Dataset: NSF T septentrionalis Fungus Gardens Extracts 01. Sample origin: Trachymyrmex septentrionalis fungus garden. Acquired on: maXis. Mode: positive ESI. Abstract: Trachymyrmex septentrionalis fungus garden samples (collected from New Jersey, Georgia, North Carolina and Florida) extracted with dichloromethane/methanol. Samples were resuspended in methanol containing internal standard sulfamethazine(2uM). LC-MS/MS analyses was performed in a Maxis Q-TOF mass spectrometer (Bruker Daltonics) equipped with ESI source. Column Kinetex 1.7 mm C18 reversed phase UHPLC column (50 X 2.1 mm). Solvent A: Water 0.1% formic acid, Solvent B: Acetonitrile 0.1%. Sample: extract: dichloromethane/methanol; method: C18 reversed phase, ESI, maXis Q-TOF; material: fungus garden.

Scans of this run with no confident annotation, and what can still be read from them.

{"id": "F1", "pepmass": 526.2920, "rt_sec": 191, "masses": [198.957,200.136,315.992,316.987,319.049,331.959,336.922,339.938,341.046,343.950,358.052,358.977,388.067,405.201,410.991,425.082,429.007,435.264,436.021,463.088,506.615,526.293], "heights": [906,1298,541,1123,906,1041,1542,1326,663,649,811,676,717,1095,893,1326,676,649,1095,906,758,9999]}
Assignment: Ion formula probably C30H36N7O2+.

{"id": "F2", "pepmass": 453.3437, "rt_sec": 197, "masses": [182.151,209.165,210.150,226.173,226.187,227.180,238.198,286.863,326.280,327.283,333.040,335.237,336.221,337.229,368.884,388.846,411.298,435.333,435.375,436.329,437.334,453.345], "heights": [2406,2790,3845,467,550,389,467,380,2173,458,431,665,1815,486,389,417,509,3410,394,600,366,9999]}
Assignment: The ion is C24H45N4O4+. A better scan would help confirm this.

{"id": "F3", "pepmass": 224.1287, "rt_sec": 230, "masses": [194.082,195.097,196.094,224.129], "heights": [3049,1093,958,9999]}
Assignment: Ion formula probably C12H18NO3+. A better scan would help confirm this.

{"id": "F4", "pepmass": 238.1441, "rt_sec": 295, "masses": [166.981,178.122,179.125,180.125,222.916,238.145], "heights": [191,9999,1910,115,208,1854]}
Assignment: Ion formula probably C13H20NO3+. Estimated probability 0.57.
Peaks:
  238.145 C13H20NO3+ precursor
  178.122 C11H16NO+ (C2H4O2 lost)

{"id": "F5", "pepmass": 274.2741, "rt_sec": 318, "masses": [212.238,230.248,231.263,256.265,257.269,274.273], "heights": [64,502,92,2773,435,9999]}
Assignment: The ion is C16H36NO2+. A better scan would help confirm this.

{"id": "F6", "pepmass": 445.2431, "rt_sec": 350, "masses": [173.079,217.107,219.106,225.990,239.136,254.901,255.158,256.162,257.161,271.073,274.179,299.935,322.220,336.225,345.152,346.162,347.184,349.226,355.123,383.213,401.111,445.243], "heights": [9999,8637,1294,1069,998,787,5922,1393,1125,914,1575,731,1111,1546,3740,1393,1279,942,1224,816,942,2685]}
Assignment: Ion formula probably C22H37O9+. This ion alone may not settle the call.

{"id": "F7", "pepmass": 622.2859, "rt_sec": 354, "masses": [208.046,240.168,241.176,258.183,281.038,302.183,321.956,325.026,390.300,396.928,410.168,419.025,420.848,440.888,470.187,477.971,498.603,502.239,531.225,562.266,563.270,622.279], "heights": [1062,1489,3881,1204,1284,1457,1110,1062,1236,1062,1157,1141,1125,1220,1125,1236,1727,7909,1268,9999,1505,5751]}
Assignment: Ion formula probably C29H45NNaO12+. A better scan would help confirm this. Estimated probability 0.69.
Peaks:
  622.279 C29H45NNaO12+ precursor
  562.266 C29H40NO10+ (H5NaO2 lost)
  502.239 C25H37NNaO8+
  390.300 C24H40NO3+
  258.183 C15H25NNaO+
  241.176 C12H26NaO3+

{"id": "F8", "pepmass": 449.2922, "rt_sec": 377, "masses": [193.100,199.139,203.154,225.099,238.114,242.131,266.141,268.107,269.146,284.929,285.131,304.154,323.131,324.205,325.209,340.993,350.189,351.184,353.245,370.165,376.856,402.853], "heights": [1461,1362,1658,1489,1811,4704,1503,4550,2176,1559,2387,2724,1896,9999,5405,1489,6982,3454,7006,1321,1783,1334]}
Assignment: The ion is C27H37N4O2+. A better scan would help confirm this.

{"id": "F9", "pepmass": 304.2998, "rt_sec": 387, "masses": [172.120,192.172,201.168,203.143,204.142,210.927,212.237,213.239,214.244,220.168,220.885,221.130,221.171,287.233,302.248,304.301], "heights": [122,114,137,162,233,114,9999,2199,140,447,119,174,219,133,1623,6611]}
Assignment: The ion is C21H38N+. A better scan would help confirm this. Estimated probability 0.94.
Peaks:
  304.301 C21H38N+ precursor
  212.237 C14H30N+ (C7H8 lost)

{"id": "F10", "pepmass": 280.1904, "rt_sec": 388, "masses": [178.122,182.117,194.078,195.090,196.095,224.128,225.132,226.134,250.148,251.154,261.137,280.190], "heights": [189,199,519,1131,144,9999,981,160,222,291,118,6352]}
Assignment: C16H26NO3+; most likely C16H25NO3 as [M+H]+. No structure assigned. A better scan would help confirm this. Estimated probability 0.72.
Peaks:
  280.190 C16H26NO3+ precursor
  224.128 C12H18NO3+ (C4H8 lost)

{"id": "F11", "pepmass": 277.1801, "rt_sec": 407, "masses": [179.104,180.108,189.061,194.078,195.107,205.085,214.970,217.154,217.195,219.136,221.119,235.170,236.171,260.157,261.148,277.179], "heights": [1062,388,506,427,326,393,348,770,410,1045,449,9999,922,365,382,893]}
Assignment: Ion formula probably C17H25O3+. A better scan would help confirm this. Estimated probability 0.90.
Peaks:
  277.179 C17H25O3+ precursor
  235.170 C15H23O2+ (C2H2O lost)
Chance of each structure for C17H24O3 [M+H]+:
  4-(2,6-dimethoxy-4-pentylphenyl)but-3-en-2-one, CCCCCc1cc(OC)c(C=CC(C)=O)c(OC)c1: 13%
  C=C(C)COc1cc(C)c(OC(C)=O)c(C(C)(C)C)c1: 3%
  other: 84%

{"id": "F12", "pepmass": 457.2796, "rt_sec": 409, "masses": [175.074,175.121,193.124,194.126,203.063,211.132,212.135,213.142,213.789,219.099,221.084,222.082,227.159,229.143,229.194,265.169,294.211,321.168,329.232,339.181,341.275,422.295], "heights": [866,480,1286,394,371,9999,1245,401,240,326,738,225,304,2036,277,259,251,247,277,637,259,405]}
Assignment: The ion is C24H41O8+. A better scan would help confirm this. Estimated probability 0.93.
Peaks:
  339.181 C18H27O6+
  229.143 C12H21O4+
  211.132 C12H19O3+
  175.074 C11H11O2+

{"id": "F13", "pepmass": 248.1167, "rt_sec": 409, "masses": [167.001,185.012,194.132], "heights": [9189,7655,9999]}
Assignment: Ion formula probably C10H19ClN3O2+. A better scan would help confirm this. Much of the strong signal is not assigned to this ion.

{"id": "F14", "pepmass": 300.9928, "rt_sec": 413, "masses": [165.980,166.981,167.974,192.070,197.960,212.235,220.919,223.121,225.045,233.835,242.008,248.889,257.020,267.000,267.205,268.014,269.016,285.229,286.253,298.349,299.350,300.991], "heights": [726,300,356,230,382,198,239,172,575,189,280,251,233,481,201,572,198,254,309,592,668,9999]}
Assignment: The ion is C14H9N2S3+. A better scan would help confirm this.

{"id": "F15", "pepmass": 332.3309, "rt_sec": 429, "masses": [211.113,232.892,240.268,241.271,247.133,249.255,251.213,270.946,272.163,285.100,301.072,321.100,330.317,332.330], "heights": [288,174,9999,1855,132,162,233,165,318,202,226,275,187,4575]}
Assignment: [M]+ of C23H42N; a weak lead is Benzyl-dimethyl-tetradecylammonium, CCCCCCCCCCCCCC[N+](C)(C)Cc1ccccc1 or something close to it. Class: Benzene and substituted derivatives. A better scan would help confirm this. Estimated probability 0.62.
Peaks:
  332.330 C23H42N+ precursor
  240.268 C16H34N+ (C7H8 lost)
Chance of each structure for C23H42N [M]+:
  Benzyl-dimethyl-tetradecylammonium, CCCCCCCCCCCCCC[N+](C)(C)Cc1ccccc1: 44%
  other: 56%

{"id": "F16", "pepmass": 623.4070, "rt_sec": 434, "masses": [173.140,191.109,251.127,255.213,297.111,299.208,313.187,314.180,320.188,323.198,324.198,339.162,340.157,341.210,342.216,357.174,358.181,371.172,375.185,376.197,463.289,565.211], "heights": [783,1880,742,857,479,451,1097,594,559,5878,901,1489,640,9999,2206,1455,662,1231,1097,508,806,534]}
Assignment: The ion is C40H56NaO4+. A better scan would help confirm this. Estimated probability 0.93.
Peaks:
  323.198 C20H28NaO2+
  297.111 C18H17O4+
  251.127 C14H19O4+

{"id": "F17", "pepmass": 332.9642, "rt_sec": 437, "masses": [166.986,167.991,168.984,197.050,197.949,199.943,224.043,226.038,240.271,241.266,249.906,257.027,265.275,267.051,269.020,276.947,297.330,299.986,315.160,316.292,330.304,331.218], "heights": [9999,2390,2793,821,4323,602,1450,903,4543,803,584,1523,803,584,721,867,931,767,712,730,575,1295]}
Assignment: Reads as inorganic or metal-containing ion. A better scan would help confirm this. Estimated probability 0.68.

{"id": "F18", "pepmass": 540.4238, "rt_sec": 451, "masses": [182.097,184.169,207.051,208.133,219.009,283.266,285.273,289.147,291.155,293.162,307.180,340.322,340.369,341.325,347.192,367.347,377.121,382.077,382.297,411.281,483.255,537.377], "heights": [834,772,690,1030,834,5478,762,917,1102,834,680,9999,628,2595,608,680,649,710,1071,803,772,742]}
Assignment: Ion formula probably C31H58NO6+. A better scan would help confirm this. Estimated probability 0.80.
Peaks:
  382.297 C22H40NO4+
  340.322 C21H42NO2+
  208.133 C12H18NO2+
  184.169 C11H22NO+
  182.097 C13H12N+

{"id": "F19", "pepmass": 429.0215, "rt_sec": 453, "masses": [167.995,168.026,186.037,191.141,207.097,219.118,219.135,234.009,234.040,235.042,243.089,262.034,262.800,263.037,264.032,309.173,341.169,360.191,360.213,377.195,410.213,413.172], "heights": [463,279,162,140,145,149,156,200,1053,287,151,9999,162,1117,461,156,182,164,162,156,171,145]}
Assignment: Formula candidates: C10H15N4O11P2+ (score 0.17, explains 69%).

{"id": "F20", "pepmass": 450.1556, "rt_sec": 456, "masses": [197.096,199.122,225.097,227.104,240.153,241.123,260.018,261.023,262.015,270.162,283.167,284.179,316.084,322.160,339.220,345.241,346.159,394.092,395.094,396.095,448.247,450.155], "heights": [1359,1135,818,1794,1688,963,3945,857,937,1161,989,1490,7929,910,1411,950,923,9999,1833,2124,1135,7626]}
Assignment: Ion formula probably C26H28NO2S2+. Estimated probability 0.71.
Peaks:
  450.155 C26H28NO2S2+ precursor
  394.092 C22H20NO2S2+ (C4H8 lost)
  346.159 C26H20N+
  322.160 C24H20N+
  316.084 C17H18NOS2+
  270.162 C18H22O2+•
  241.123 C16H17O2+
  197.096 C14H13O+

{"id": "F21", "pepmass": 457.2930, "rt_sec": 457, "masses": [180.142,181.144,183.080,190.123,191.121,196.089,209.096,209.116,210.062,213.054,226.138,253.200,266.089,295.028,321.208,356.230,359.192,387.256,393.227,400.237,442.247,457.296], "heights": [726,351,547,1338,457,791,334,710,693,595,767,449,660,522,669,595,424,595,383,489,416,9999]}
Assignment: Ion formula probably C28H41O5+. A better scan would help confirm this.

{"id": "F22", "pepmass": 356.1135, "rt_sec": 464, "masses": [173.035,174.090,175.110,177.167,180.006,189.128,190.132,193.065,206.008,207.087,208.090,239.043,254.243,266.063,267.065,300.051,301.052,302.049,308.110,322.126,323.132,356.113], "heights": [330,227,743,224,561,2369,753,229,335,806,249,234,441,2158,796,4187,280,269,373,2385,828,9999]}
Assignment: C20H22NOS2+; most likely C20H21NOS2 as [M+H]+. No structure assigned. Estimated probability 0.84.
Peaks:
  356.113 C20H22NOS2+ precursor
  323.132 C20H21NOS+•
  322.126 C20H20NOS+ (H2S lost)
  308.110 C19H18NOS+ (CH4S lost)
  300.051 C16H14NOS2+ (C4H8 lost)
  266.063 C16H12NOS+ (C4H10S lost)
  193.065 C14H9O+
  189.128 C13H17O+
  180.006 C9H8S2+•
  174.090 C11H12NO+
